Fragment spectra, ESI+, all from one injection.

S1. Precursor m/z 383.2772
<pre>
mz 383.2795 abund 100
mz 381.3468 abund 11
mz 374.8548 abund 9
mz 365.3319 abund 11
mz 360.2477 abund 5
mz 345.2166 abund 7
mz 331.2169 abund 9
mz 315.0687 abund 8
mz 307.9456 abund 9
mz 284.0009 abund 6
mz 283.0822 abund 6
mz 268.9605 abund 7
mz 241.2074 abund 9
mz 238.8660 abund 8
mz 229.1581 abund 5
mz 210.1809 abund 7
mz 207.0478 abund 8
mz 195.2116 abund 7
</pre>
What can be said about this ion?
Ion formula probably C20H40NaO5+. This ion alone may not settle the call. Retention 9.7 min.

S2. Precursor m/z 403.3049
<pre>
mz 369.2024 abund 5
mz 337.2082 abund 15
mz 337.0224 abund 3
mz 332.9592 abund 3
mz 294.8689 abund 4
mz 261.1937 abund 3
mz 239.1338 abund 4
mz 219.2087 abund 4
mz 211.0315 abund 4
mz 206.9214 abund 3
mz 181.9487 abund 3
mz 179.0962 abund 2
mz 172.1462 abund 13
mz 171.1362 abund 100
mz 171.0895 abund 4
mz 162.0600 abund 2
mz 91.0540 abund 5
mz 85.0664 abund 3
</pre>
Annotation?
Tentatively Triethylene glycol bis(2-ethylhexanoate), CCCCC(CC)C(=O)OCCOCCOCCOC(=O)C(CC)CCCC (C22H42O6, [M+H]+). Confidence 0.61. Retention 9.6 min.
Chance of each structure for C22H42O6 [M+H]+: Triethylene glycol bis(2-ethylhexanoate), CCCCC(CC)C(=O)OCCOCCOCCOC(=O)C(CC)CCCC (0.61); other (0.39)
Peak assignments: 91.0540 C7H7+; 171.1362 C10H19O2+

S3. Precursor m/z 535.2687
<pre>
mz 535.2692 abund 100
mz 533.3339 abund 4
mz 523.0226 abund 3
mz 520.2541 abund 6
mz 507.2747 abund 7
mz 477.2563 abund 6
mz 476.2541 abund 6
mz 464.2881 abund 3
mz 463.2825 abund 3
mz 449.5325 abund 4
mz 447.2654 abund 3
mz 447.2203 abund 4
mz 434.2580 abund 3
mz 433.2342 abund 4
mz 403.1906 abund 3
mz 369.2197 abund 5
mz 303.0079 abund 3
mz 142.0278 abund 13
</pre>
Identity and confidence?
Neutral losses: CO to 507.2747. No confident formula. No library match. Retention 9.9 min.

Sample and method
Sample origin: Mus musculus
Mass spectrometer: maXis
Study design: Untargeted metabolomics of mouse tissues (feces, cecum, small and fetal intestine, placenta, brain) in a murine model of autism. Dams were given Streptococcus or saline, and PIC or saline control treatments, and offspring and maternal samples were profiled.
Material: cecum
Title: CalTech murine model autism study
Accession: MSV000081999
